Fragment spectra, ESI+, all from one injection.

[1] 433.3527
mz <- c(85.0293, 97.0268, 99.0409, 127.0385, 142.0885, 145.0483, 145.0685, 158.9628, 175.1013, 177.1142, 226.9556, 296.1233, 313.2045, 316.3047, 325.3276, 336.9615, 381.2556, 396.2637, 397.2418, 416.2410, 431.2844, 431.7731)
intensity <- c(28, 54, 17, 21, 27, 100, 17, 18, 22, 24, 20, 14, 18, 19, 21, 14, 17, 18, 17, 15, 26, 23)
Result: Best ion formula, uncertain: C24H49O6+. Some main peaks are unassigned, so the spectrum may be mixed. It comes off at 6.6 min.

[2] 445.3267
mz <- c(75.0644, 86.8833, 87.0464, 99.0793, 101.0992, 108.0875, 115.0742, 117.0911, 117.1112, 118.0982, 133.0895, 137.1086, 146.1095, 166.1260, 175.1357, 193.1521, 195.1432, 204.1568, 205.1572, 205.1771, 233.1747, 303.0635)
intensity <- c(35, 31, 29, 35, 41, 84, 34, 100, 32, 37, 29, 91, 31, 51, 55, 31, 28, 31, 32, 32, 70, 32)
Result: By mass alone: 137.1086 C8H13N2+, 118.0982 C4H12N3O+. It comes off at 6.6 min.

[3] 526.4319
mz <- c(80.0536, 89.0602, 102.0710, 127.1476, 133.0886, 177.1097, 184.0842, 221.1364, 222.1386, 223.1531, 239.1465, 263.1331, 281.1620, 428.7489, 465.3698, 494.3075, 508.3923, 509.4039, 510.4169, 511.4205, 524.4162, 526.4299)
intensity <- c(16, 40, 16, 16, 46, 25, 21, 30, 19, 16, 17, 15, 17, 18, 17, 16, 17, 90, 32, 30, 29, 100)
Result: Best ion formula, uncertain: C27H60NO8+. The call may need more than this one scan. It comes off at 6.7 min.

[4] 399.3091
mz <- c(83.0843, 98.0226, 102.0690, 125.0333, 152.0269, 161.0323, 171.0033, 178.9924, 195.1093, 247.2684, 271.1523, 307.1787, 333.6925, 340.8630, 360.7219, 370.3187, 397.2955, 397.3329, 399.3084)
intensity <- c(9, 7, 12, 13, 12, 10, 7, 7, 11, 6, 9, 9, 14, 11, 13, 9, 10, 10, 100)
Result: Best ion formula, uncertain: C21H44NaO5+. Another ion of the same compound would help confirm this. It comes off at 6.7 min.

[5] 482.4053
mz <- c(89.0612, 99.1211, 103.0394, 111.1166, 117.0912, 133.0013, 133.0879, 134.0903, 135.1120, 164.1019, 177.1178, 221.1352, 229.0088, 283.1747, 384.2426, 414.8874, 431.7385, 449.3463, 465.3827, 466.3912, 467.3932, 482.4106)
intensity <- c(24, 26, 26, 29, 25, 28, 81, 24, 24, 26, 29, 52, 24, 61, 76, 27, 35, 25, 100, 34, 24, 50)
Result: Best ion formula, uncertain: C25H56NO7+. This scan alone may not settle the call. Some main peaks are unassigned, so the spectrum may be mixed. It comes off at 6.7 min.

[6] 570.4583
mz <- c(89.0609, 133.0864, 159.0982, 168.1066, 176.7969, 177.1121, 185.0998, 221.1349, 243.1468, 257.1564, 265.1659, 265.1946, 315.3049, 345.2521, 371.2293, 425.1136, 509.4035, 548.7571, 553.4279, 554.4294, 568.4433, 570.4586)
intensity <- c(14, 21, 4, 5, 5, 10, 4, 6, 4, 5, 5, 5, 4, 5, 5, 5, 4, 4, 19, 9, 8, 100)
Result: Best ion formula, uncertain: C29H64NO9+. It comes off at 6.7 min.

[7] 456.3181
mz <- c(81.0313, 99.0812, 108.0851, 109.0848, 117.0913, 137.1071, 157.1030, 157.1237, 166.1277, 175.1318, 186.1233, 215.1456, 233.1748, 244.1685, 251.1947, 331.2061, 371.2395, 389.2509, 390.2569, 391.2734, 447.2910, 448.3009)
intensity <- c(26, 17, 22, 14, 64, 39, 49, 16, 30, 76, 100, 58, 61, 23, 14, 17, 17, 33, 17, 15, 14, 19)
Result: By mass alone: 137.1071 C8H13N2+. It comes off at 6.7 min.

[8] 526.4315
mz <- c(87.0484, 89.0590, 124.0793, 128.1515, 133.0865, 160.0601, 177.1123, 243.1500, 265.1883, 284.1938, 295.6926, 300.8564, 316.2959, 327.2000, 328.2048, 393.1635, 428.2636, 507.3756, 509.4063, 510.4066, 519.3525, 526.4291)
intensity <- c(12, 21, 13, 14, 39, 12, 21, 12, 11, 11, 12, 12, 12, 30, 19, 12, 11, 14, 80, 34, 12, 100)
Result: Best ion formula, uncertain: C27H60NO8+. The call may need more than this one scan. It comes off at 6.8 min.

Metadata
Source given for the study: Homo sapiens
Instrument: maXis
Method: UPLC-Q-TOF maXis positive mode
Material: personal beauty product
Study: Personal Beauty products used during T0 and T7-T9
